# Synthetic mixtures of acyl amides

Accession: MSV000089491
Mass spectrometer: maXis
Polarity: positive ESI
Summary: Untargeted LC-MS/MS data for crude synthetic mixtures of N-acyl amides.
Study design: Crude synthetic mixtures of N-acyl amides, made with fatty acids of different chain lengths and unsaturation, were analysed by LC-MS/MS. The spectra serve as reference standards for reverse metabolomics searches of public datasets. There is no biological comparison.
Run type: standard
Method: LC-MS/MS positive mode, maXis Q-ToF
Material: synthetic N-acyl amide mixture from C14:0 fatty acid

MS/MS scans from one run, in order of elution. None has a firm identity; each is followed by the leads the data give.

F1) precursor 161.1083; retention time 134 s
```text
91.054|0.017
103.055|0.024
115.055|0.206 C9H7+
116.059|0.040
117.069|0.184
118.067|0.034
126.046|0.012
127.056|0.042
128.050|0.030
129.054|0.016
142.065|0.049
143.074|0.429 C10H9N+•
144.081|1.000 C10H10N+
145.084|0.114
155.061|0.153
156.066|0.014
```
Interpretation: Likely Tryptamine, NCCc1c[nH]c2ccccc12 (C10H12N2, [M+H]+). Likely class: Indoles and derivatives. Confidence 0.83.
Chance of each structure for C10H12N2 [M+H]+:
  Tryptamine, NCCc1c[nH]c2ccccc12: 0.83
  other: 0.17

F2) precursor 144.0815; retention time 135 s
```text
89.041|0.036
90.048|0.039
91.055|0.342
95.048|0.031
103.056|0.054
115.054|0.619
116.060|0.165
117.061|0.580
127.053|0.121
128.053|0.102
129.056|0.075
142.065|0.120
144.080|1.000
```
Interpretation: Ion formula C10H10N+; adduct and structure open. A better scan would help confirm this.

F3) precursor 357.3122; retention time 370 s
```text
84.082|1.000 C5H10N+
85.085|0.065
85.102|0.018
95.084|0.027
129.102|0.040
130.087|0.427 C6H12NO2+
131.089|0.041
147.114|0.161 C6H15N2O2+
148.115|0.020
211.206|0.015
228.233|0.011
294.279|0.063
357.313|0.079 C20H41N2O3+ (precursor)
```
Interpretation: Ion C20H41N2O3+, likely [M+H]+ of C20H40N2O3; structure open. Confidence 0.99.
Chance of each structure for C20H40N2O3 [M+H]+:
  N6-myristoyl lysine, CCCCCCCCCCCCCC(=O)NCCCCC(N)C(=O)O: 0.13
  Lys-C14:0, CCCCCCCCCCCCCC(=O)NC(CCCCN)C(=O)O: 0.13
  other: 0.74

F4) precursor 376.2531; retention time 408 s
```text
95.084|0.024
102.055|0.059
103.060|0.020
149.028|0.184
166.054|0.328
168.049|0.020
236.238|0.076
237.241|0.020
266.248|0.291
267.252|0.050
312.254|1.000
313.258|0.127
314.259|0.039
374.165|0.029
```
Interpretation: Ion C19H38NO4S+, likely [M+H]+ of C19H37NO4S; structure open.

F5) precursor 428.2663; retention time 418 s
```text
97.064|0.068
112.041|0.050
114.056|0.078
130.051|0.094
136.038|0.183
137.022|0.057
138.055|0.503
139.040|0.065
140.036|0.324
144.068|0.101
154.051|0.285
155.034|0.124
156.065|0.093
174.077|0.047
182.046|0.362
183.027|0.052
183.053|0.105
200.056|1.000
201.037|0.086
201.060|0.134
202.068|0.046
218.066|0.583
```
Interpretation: By mass alone: 154.051 C7H8NO3+, 130.051 C5H8NO3+, 114.056 C5H8NO2+. No formula scored well. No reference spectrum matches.

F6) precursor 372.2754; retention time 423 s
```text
84.045|0.031
98.061|0.599 C5H8NO+
109.102|0.033
116.072|0.231 C5H10NO2+
123.046|0.028
144.066|1.000 C6H10NO3+
145.068|0.057
162.076|0.396 C6H12NO4+
163.077|0.071
283.265|0.064 C18H35O2+
284.268|0.029
```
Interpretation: Ion C20H38NO5+, likely [M+H]+ of C20H37NO5; structure open. Confidence 1.00.
Chance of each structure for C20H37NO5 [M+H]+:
  aminoadipic-acid-C14:0, CCCCCCCCCCCCCC(=O)NC(CCCC(=O)O)C(=O)O (in silico): 0.11
  other: 0.89

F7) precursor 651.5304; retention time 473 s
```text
116.071|0.920 C5H10NO2+
117.071|0.033
123.041|0.022
137.055|0.032
197.076|0.029
207.099|0.017
211.205|0.038
223.097|0.020
237.112|0.026
280.264|0.029
323.144|0.025
325.158|0.017
326.271|1.000 C19H36NO3+
327.142|0.017
327.273|0.231
328.276|0.025
329.156|0.022
330.161|0.018
348.251|0.042
353.150|0.016
370.237|0.027
649.448|0.128
```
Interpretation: Ion formula probably C38H71N2O6+. A better scan would help confirm this. Confidence 0.87.

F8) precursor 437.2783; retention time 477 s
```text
111.078|0.024 C5H12NaO+
123.082|0.029
181.079|0.044
182.058|0.046 C10H9NNaO+
210.055|0.032 C13H8NO2+
227.079|0.203 C11H12N2NaO2+
228.085|0.031
437.278|1.000 C25H38N2NaO3+ (precursor)
```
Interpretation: Tentatively Trp-C14:0, CCCCCCCCCCCCCC(=O)NC(Cc1c[nH]c2ccccc12)C(=O)O or a related isomer (C25H38N2O3, [M+Na]+). Likely class: Carboxylic acids and derivatives. Confidence 0.50.
Chance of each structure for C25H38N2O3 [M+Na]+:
  Trp-C14:0, CCCCCCCCCCCCCC(=O)NC(Cc1c[nH]c2ccccc12)C(=O)O: 0.50
  other: 0.50

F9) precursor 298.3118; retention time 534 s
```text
88.076|0.032 C4H10NO+
102.092|0.036 C5H12NO+
109.102|0.007
116.107|0.016
130.124|0.005
144.139|0.018 C8H18NO+
158.155|0.021 C9H20NO+
172.169|0.014
210.224|0.006
228.233|0.439 C14H30NO+
229.235|0.068
230.240|0.006
298.312|1.000 C19H40NO+ (precursor)
```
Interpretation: Ion C19H40NO+, likely [M+H]+ of C19H39NO; structure open. Confidence 1.00.
Chance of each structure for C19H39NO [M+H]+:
  amylamine-C14:0, CCCCCCCCCCCCCC(=O)NCCCCC: 0.18
  CCCCCCCCCCCCCC(=O)NCC(C)CC (in silico): 0.10
  3-methylbutan-1-amine tetradecanoyl chloride, CCCCCCCCCCCCCC(=O)NCCC(C)C: 0.04
  other: 0.68

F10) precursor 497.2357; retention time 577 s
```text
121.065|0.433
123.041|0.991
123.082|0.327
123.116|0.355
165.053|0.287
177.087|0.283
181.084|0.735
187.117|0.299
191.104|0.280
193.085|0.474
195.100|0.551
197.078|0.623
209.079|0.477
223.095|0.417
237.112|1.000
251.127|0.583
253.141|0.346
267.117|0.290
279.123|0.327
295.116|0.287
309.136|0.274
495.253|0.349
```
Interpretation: Ion formula probably C23H38NaO10+.

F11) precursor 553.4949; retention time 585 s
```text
115.087|0.508 C5H11N2O+
116.071|0.207 C5H10NO2+
117.075|0.010
133.098|0.127 C5H13N2O2+
228.233|0.018
279.280|0.015
280.265|0.140 C18H34NO+
281.268|0.027
297.292|0.019
307.276|0.064 C19H35N2O+
308.278|0.013
325.286|0.217 C19H37N2O2+
326.272|0.138
327.275|0.027
343.297|1.000 C19H39N2O3+
344.300|0.241
345.303|0.027
535.486|0.014
553.496|0.066 C33H65N2O4+ (precursor)
```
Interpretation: Ion C33H65N2O4+, likely [M+H]+ of C33H64N2O4; structure open. A better scan would help confirm this. Confidence 0.83.

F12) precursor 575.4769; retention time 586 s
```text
123.043|0.007
237.109|0.005
319.273|0.132 C18H36N2NaO+
320.259|0.083 C18H35NNaO2+
321.263|0.018
347.270|0.005
348.251|0.016
365.280|0.171 C19H38N2NaO3+
366.280|0.036
557.468|0.007 C33H62N2NaO3+
573.424|0.008
573.483|0.007
575.477|1.000 C33H64N2NaO4+ (precursor)
```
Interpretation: Ion C33H64N2NaO4+, likely [M+Na]+ of C33H64N2O4; structure open. Another ion of the same compound would help confirm this. Confidence 0.82.

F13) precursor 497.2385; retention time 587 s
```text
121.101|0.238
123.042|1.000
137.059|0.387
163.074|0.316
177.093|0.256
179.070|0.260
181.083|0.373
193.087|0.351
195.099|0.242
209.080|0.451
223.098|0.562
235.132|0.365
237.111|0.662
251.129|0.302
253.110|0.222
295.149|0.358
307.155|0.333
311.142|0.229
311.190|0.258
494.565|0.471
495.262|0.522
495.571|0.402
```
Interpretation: By mass alone: 121.101 C9H13+. No formula scored well. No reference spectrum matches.

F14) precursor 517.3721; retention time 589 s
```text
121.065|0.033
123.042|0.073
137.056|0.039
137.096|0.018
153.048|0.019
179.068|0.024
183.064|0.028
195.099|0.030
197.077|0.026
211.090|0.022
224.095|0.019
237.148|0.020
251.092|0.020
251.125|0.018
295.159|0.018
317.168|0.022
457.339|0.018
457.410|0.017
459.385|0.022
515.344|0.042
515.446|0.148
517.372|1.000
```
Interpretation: By mass alone: 137.096 C9H13O+, 121.065 C8H9O+. No formula scored well. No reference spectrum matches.

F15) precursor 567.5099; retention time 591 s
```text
84.082|0.614 C5H10N+
85.084|0.031
129.103|0.194 C6H13N2O+
130.087|0.182 C6H12NO2+
131.090|0.015
147.113|0.205 C6H15N2O2+
148.116|0.013
228.233|0.022
294.280|0.488 C19H36NO+
295.284|0.101
296.287|0.011
311.307|0.023
321.291|0.012
339.300|0.028
340.288|0.035
357.312|1.000 C20H41N2O3+
358.315|0.242
359.320|0.026
549.502|0.026
550.502|0.013
567.510|0.088 C34H67N2O4+ (precursor)
```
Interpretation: Likely 2,6-bis(tetradecanoylamino)hexanoic acid, CCCCCCCCCCCCCC(=O)NCCCCC(NC(=O)CCCCCCCCCCCCC)C(=O)O or a close isomer (C34H66N2O4, [M+H]+). Confidence 0.73.
Chance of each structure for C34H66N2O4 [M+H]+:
  2,6-bis(tetradecanoylamino)hexanoic acid, CCCCCCCCCCCCCC(=O)NCCCCC(NC(=O)CCCCCCCCCCCCC)C(=O)O: 0.73
  other: 0.27

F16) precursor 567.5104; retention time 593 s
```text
84.082|0.861 C5H10N+
85.085|0.053
129.103|0.256 C6H13N2O+
130.087|0.245 C6H12NO2+
131.091|0.016
147.114|0.242 C6H15N2O2+
148.116|0.020
211.207|0.011
228.232|0.019
294.280|0.481 C19H36NO+
295.283|0.103
311.307|0.031
321.293|0.013
339.302|0.027
340.288|0.027
357.312|1.000 C20H41N2O3+
358.316|0.232
359.318|0.024
549.501|0.027
567.512|0.077 C34H67N2O4+ (precursor)
```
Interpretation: Likely 2,6-bis(tetradecanoylamino)hexanoic acid, CCCCCCCCCCCCCC(=O)NCCCCC(NC(=O)CCCCCCCCCCCCC)C(=O)O or a close isomer (C34H66N2O4, [M+H]+). Confidence 0.73.
Chance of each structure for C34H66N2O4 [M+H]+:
  2,6-bis(tetradecanoylamino)hexanoic acid, CCCCCCCCCCCCCC(=O)NCCCCC(NC(=O)CCCCCCCCCCCCC)C(=O)O: 0.73
  other: 0.27

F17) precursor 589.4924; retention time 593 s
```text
197.078|0.005
333.289|0.178 C19H38N2NaO+
334.274|0.110 C19H37NNaO2+
335.278|0.018
362.268|0.007 C20H37NNaO3+
379.294|0.117 C20H40N2NaO3+
380.296|0.024
571.482|0.006
587.460|0.010
589.492|1.000 C34H66N2NaO4+ (precursor)
```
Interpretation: Tentatively 2,6-bis(tetradecanoylamino)hexanoic acid, CCCCCCCCCCCCCC(=O)NCCCCC(NC(=O)CCCCCCCCCCCCC)C(=O)O or a related isomer (C34H66N2O4, [M+Na]+). Another ion of the same compound would help confirm this. Confidence 0.67.

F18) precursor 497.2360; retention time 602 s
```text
123.042|1.000
163.076|0.355 C10H11O2+
177.092|0.318 C11H13O2+
179.070|0.480 C8H12NaO3+
181.083|0.456
193.083|0.372
195.100|0.359 C9H16NaO3+
197.081|0.318 C10H13O4+
207.096|0.227
233.116|0.215 C12H18NaO3+
237.114|0.505 C13H17O4+
251.127|0.278 C12H20NaO4+
253.107|0.333
279.118|0.231
293.140|0.268 C16H21O5+
307.153|0.225 C15H24NaO5+
309.131|0.231 C14H22NaO6+
311.149|0.217 C14H24NaO6+
494.568|0.427
495.217|0.250
495.257|0.251
495.571|0.435
```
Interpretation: Ion formula probably C23H38NaO10+. Confidence 0.67.

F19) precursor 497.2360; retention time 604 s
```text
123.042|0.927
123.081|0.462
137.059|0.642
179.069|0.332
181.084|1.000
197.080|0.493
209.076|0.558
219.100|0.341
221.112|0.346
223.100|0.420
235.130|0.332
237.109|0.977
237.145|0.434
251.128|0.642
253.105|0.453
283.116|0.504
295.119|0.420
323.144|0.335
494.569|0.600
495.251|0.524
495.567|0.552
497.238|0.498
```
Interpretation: No formula scored well. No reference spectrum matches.

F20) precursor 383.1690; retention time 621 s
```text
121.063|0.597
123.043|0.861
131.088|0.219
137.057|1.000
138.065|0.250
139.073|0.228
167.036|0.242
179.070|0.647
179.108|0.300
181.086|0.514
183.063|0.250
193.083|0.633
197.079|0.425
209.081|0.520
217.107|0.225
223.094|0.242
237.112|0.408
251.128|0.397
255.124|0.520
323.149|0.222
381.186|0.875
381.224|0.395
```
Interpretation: Ion formula probably C17H28NaO8+. A better scan would help confirm this.

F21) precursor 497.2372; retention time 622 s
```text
121.064|0.318 C6H10NaO+
123.043|0.599
137.058|0.351 C6H10NaO2+
163.074|0.429 C8H12NaO2+
179.069|0.333 C8H12NaO3+
181.085|1.000 C8H14NaO3+
193.086|0.318 C11H13O3+
195.100|0.292 C9H16NaO3+
197.079|0.625 C8H14NaO4+
235.092|0.267
237.108|0.546
238.116|0.250
253.108|0.343 C13H17O5+
279.126|0.255
295.154|0.407 C16H23O5+
307.152|0.257
309.134|0.327 C16H21O6+
309.172|0.355
311.111|0.281 C13H20NaO7+
325.163|0.267 C15H26NaO6+
351.184|0.279
495.259|0.497
```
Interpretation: Ion formula probably C23H38NaO10+. A better scan would help confirm this. Confidence 0.68.

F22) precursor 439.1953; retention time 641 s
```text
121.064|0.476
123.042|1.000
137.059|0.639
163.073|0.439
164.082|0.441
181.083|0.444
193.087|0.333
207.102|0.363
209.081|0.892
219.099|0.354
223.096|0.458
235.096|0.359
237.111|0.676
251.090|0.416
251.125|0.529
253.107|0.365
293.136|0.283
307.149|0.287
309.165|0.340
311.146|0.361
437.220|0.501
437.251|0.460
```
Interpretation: By mass alone: 164.082 C8H10N3O+. Ranked ion formulas (unconfirmed): C18H27N6O7+ (90% of fragment height). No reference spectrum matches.
